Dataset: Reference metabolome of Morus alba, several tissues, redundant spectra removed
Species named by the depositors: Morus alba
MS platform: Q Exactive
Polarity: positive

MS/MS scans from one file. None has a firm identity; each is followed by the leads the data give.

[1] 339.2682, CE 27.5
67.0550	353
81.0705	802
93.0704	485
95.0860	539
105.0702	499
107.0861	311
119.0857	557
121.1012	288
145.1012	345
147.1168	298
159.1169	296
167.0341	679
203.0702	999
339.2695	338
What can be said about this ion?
Best ion formula, uncertain: C24H35O+. The call may need more than this one scan.
Assigned peaks: 67.0550: C5H7+ | 81.0705: C6H9+ | 93.0704: C7H9+ | 95.0860: C7H11+ | 105.0702: C8H9+ | 107.0861: C8H11+ | 119.0857: C9H11+ | 121.1012: C9H13+ | 145.1012: C11H13+ | 147.1168: C11H15+ | 159.1169: C12H15+ | 339.2695: precursor

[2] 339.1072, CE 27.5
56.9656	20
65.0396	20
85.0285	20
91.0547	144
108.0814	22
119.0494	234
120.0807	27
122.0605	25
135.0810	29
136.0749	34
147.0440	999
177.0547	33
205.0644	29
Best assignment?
[M+H]+ of C16H18O8; a weak lead is 4-P-Coumaroylquinic acid, O=C(C=Cc1ccc(O)cc1)OC1C(O)CC(O)(C(=O)O)CC1O or something close to it.
Chance of each structure for C16H18O8 [M+H]+: O=C(C=Cc1ccc(O)cc1)OC1CC(O)(C(=O)O)CC(O)C1O (22%) | 4-P-Coumaroylquinic acid, O=C(C=Cc1ccc(O)cc1)OC1C(O)CC(O)(C(=O)O)CC1O (9%) | O=C(C=Cc1ccc(O)cc1)OC1(C(=O)O)CC(O)C(O)C(O)C1 (4%) | O=C(C=Cc1ccc(O)cc1)OC(=O)C1(O)CC(O)C(O)C(O)C1 (4%) | none of these (61%)
Assigned peaks: 91.0547: C7H7+ | 119.0494: C8H7O+ | 147.0440: C9H7O2+

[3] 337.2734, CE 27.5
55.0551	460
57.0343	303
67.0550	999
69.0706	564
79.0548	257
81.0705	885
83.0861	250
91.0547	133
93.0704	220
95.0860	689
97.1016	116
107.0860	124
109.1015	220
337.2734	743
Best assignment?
Likely the lipid MG 18:2 (C21H38O4, [M+H-H2O]+).
Assigned peaks: 55.0551: C4H7+ | 57.0343: C3H5O+ | 67.0550: C5H7+ | 69.0706: C5H9+ | 79.0548: C6H7+ | 81.0705: C6H9+ | 83.0861: C6H11+ | 91.0547: C7H7+ | 93.0704: C7H9+ | 95.0860: C7H11+ | 97.1016: C7H13+ | 107.0860: C8H11+ | 109.1015: C8H13+ | 337.2734: precursor

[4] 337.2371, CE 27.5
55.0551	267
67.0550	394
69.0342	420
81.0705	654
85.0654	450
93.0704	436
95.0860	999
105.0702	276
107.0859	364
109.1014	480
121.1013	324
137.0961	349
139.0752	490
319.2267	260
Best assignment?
Ion C20H33O4+, likely [M+H]+ of C20H32O4; structure open.
Assigned peaks: 55.0551: C4H7+ | 67.0550: C5H7+ | 69.0342: C4H5O+ | 81.0705: C6H9+ | 85.0654: C5H9O+ | 93.0704: C7H9+ | 95.0860: C7H11+ | 105.0702: C8H9+ | 107.0859: C8H11+ | 109.1014: C8H13+ | 121.1013: C9H13+ | 137.0961: C9H13O+ | 139.0752: C8H11O2+ | 319.2267: C20H31O3+ loss of H2O

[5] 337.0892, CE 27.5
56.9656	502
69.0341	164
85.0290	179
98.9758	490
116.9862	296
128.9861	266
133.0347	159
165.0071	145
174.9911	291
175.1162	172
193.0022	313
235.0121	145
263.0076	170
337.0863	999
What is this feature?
Small ions: 85.0290 C4H5O2+.

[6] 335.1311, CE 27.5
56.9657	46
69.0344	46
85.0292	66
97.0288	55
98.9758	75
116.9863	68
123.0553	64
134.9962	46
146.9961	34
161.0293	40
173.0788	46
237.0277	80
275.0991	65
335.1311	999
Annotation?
Neutral losses: C6H10O5 to 173.0788. Small ions: 123.0553 C6H7N2O+, 97.0288 C5H5O2+.

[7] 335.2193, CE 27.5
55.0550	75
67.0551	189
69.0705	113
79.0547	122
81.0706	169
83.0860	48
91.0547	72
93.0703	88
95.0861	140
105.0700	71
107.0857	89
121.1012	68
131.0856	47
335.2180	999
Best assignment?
Ion C18H32NaO4+, likely [M+Na]+ of C18H32O4; structure open.
Assigned peaks: 55.0550: C4H7+ | 67.0551: C5H7+ | 69.0705: C5H9+ | 79.0547: C6H7+ | 81.0706: C6H9+ | 83.0860: C6H11+ | 91.0547: C7H7+ | 93.0703: C7H9+ | 95.0861: C7H11+ | 105.0700: C8H9+ | 107.0857: C8H11+ | 121.1012: C9H13+ | 131.0856: C10H11+ | 335.2180: precursor

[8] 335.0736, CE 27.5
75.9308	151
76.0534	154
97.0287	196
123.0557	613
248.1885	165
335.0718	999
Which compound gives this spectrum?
Small ions: 123.0557 C6H7N2O+, 97.0287 C5H5O2+.

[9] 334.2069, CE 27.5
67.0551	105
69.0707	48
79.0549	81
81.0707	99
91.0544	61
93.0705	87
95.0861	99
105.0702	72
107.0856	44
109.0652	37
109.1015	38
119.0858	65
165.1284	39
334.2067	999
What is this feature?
Small ions: 119.0858 C9H11+, 109.1015 C8H13+, 109.0652 C7H9O+, 107.0856 C8H11+, 105.0702 C8H9+, 95.0861 C7H11+, 93.0705 C7H9+, 91.0544 C7H7+. Commonly read as 91.0544 (benzyl or tropylium), though other structures fit.

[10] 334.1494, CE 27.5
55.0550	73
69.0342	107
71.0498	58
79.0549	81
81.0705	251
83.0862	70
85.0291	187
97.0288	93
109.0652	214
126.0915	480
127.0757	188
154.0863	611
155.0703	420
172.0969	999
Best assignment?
Ion C14H24NO8+, likely [M+H]+ of C14H23NO8; structure open.
Assigned peaks: 55.0550: C4H7+ | 69.0342: C4H5O+ | 71.0498: C4H7O+ | 79.0549: C6H7+ | 81.0705: C6H9+ | 83.0862: C6H11+ | 85.0291: C4H5O2+ | 97.0288: C5H5O2+ | 109.0652: C7H9O+ | 126.0915: C7H12NO+ | 127.0757: C7H11O2+ | 154.0863: C8H12NO2+ | 155.0703: C8H11O3+ | 172.0969: C8H14NO3+

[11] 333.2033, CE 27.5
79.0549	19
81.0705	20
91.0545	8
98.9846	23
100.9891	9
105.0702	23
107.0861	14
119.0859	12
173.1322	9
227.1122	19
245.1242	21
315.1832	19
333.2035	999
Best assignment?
Best ion formula, uncertain: C18H30NaO4+. The call may need more than this one scan.
Assigned peaks: 79.0549: C6H7+ | 81.0705: C6H9+ | 91.0545: C7H7+ | 105.0702: C8H9+ | 107.0861: C8H11+ | 119.0859: C9H11+ | 173.1322: C13H17+ | 333.2035: precursor

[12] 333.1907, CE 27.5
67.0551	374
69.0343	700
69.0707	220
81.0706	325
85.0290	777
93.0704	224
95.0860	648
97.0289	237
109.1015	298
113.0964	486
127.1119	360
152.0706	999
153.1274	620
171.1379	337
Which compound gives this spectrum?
Neutral losses: C6H10O5 to 171.1379, C6H12O6 to 153.1274. Small ions: 171.1379 C10H19O2+, 153.1274 C10H17O+, 152.0706 C8H10NO2+, 127.1119 C8H15O+, 113.0964 C7H13O+, 109.1015 C8H13+, 97.0289 C5H5O2+, 95.0860 C7H11+, 93.0704 C7H9+, 85.0290 C4H5O2+.

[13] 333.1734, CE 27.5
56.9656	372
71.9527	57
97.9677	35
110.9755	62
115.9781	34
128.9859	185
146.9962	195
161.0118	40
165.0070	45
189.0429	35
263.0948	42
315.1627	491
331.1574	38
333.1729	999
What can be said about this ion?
Reads as calcium adduct ion (CaC18H29O3+).

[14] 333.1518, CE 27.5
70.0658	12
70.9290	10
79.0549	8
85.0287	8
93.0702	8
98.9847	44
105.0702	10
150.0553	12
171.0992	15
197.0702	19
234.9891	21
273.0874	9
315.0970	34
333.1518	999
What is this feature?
Neutral losses: C6H10O5 to 171.0992. Small ions: 105.0702 C8H9+, 93.0702 C7H9+, 85.0287 C4H5O2+.

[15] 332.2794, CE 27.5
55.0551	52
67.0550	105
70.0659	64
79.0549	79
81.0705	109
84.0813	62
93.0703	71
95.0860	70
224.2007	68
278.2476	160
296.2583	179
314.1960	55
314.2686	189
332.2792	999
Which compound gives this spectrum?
Ion C18H38NO4+, likely [M+H]+ of C18H37NO4; structure open.
Assigned peaks: 55.0551: C4H7+ | 67.0550: C5H7+ | 70.0659: C4H8N+ | 79.0549: C6H7+ | 81.0705: C6H9+ | 84.0813: C5H10N+ | 93.0703: C7H9+ | 95.0860: C7H11+ | 278.2476: C18H32NO+ loss of 3 H2O | 296.2583: C18H34NO2+ loss of 2 H2O | 314.2686: C18H36NO3+ loss of H2O | 332.2792: precursor

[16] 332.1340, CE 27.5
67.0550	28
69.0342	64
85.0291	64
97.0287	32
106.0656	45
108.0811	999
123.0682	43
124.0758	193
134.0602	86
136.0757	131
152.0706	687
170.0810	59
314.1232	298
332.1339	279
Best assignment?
[M+H]+ of C14H21NO8; a weak lead is Pyridoxine + O-Hex, Cc1ncc(COC2OC(CO)C(O)C(O)C2O)c(CO)c1O or something close to it. Class: Pyridines and derivatives.
Chance of each structure for C14H21NO8 [M+H]+: Pyridoxine + O-Hex, Cc1ncc(COC2OC(CO)C(O)C(O)C2O)c(CO)c1O (24%) | Cc1ncc(COCC2OC(O)C(O)C(O)C2O)c(CO)c1O (6%) | Cc1ncc(COC2(CO)OC(CO)C(O)C2O)c(CO)c1O (4%) | none of these (66%)
Assigned peaks: 69.0342: C4H5O+ | 85.0291: C4H5O2+ | 106.0656: C7H8N+ | 108.0811: C7H10N+ | 124.0758: C7H10NO+ | 134.0602: C8H8NO+ | 136.0757: C8H10NO+ | 152.0706: C8H10NO2+ | 170.0810: C8H12NO3+ | 314.1232: C14H20NO7+ loss of H2O | 332.1339: precursor

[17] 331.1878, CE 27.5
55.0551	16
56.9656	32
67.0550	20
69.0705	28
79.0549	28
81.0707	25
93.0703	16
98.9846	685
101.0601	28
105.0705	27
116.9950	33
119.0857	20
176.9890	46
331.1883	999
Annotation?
Best ion formula, uncertain: C18H28NaO4+.
Assigned peaks: 69.0705: C5H9+ | 79.0549: C6H7+ | 101.0601: C5H9O2+ | 331.1883: precursor

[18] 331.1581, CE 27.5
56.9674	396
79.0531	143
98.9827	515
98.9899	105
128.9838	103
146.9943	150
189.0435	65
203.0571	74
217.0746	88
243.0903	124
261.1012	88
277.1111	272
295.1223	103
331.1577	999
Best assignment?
Reads as calcium adduct ion (CaC15H30NO2Cl+).

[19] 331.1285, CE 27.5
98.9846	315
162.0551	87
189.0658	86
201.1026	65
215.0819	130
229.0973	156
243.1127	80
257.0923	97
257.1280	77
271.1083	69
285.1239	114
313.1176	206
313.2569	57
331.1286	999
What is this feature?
Best ion formula, uncertain: C17H19N2O5+.
Assigned peaks: 162.0551: C9H8NO2+ | 189.0658: C10H9N2O2+ | 201.1026: C12H13N2O+ | 215.0819: C12H11N2O2+ | 229.0973: C13H13N2O2+ | 243.1127: C14H15N2O2+ loss of C3H4O3 | 257.0923: C14H13N2O3+ loss of C3H6O2 | 257.1280: C15H17N2O2+ loss of C2H2O3 | 271.1083: C15H15N2O3+ loss of C2H4O2 | 285.1239: C16H17N2O3+ loss of CH2O2 | 331.1286: precursor

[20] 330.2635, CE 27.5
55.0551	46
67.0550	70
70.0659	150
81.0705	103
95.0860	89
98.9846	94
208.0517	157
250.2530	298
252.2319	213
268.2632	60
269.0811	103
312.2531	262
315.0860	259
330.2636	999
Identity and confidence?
[M+H]+ of C18H35NO4; a weak lead is CC1NC(CCCCCCCCCC(O)CC(=O)O)CCC1O or something close to it.
Chance of each structure for C18H35NO4 [M+H]+: CC1NC(CCCCCCCCCC(O)CC(=O)O)CCC1O (41%) | CC(O)C1CCC(CCCCCCCCCC(O)CC(=O)O)N1 (4%) | none of these (55%)
Assigned peaks: 55.0551: C4H7+ | 67.0550: C5H7+ | 70.0659: C4H8N+ | 81.0705: C6H9+ | 95.0860: C7H11+ | 250.2530: C17H32N+ loss of CH4O4 | 252.2319: C16H30NO+ loss of C2H6O3 | 268.2632: C17H34NO+ loss of CH2O3 | 312.2531: C18H34NO3+ loss of H2O | 330.2636: precursor

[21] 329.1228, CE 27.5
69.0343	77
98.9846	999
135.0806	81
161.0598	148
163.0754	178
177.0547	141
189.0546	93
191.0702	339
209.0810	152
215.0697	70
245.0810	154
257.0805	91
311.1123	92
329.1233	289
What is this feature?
Ion C15H21O8+, likely [M+H]+ of C15H20O8; structure open.
Assigned peaks: 69.0343: C4H5O+ | 135.0806: C9H11O+ | 161.0598: C10H9O2+ | 163.0754: C10H11O2+ | 177.0547: C10H9O3+ | 191.0702: C11H11O3+ | 209.0810: C11H13O4+ | 215.0697: C13H11O3+ | 245.0810: C14H13O4+ loss of CH8O4 | 257.0805: C15H13O4+ loss of H8O4 | 311.1123: C15H19O7+ loss of H2O | 329.1233: precursor

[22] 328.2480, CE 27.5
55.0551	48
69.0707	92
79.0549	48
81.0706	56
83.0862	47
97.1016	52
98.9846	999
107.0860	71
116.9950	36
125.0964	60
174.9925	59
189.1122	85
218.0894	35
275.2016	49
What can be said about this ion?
The ion is C18H34NO4+. Much of the strong signal is not assigned to this ion.

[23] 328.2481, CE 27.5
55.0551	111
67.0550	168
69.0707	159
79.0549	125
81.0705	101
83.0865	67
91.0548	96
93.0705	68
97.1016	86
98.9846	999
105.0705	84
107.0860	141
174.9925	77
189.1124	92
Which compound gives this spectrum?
The ion is C18H34NO4+. Much of the strong signal is not assigned to this ion.

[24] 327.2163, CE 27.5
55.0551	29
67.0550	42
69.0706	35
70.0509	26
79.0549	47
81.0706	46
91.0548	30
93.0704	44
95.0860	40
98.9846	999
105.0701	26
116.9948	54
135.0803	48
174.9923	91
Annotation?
Ion C18H31O5+, likely [M+H]+ of C18H30O5; structure open. Much of the strong signal is not assigned to this ion.

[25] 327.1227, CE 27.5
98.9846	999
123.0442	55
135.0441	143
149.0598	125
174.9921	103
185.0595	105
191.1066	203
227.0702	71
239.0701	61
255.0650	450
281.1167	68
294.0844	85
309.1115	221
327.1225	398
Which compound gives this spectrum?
Ion C19H19O5+, likely [M+H]+ of C19H18O5; structure open.

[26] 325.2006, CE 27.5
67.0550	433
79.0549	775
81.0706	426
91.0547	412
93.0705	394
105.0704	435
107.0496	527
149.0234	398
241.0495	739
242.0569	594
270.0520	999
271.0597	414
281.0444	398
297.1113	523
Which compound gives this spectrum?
The ion is C18H29O5+.
Assigned peaks: 67.0550: C5H7+ | 79.0549: C6H7+ | 81.0706: C6H9+ | 91.0547: C7H7+ | 93.0705: C7H9+ | 105.0704: C8H9+ | 107.0496: C7H7O+ | 149.0234: C8H5O3+

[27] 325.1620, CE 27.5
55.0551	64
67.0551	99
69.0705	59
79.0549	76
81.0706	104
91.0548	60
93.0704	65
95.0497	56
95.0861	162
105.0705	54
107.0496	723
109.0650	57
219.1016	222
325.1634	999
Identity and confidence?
Best ion formula, uncertain: C15H26NaO6+.
Assigned peaks: 55.0551: C4H7+ | 67.0551: C5H7+ | 69.0705: C5H9+ | 79.0549: C6H7+ | 81.0706: C6H9+ | 91.0548: C7H7+ | 93.0704: C7H9+ | 95.0497: C6H7O+ | 95.0861: C7H11+ | 105.0705: C8H9+ | 107.0496: C7H7O+ | 109.0650: C7H9O+ | 219.1016: C13H15O3+ | 325.1634: precursor

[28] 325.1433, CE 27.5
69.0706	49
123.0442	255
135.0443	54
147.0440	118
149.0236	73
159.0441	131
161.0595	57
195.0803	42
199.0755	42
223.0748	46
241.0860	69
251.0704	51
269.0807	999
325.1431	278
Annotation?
Ion C20H21O4+, likely [M+H]+ of C20H20O4; structure open.
Assigned peaks: 69.0706: C5H9+ | 123.0442: C7H7O2+ | 135.0443: C8H7O2+ | 147.0440: C9H7O2+ | 149.0236: C8H5O3+ | 159.0441: C10H7O2+ | 161.0595: C10H9O2+ | 195.0803: C14H11O+ | 199.0755: C13H11O2+ | 223.0748: C15H11O2+ | 241.0860: C15H13O3+ loss of C5H8O | 251.0704: C16H11O3+ loss of C4H10O | 269.0807: C16H13O4+ loss of C4H8 | 325.1431: precursor

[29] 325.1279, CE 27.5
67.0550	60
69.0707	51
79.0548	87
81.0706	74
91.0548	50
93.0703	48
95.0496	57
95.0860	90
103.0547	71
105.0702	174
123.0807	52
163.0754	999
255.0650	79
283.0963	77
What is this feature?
Ion C16H21O7+, likely [M+H]+ of C16H20O7; structure open.
Chance of each structure for C16H20O7 [M+H]+: C=C(C)C(=O)OCC(=O)OC1CC2OC1C1C2C(=O)OC1(C)C (19%) | none of these (81%)
Assigned peaks: 67.0550: C5H7+ | 69.0707: C5H9+ | 79.0548: C6H7+ | 81.0706: C6H9+ | 91.0548: C7H7+ | 93.0703: C7H9+ | 95.0496: C6H7O+ | 95.0860: C7H11+ | 103.0547: C8H7+ | 105.0702: C8H9+ | 123.0807: C8H11O+ | 163.0754: C10H11O2+ | 255.0650: C15H11O4+ loss of CH10O3
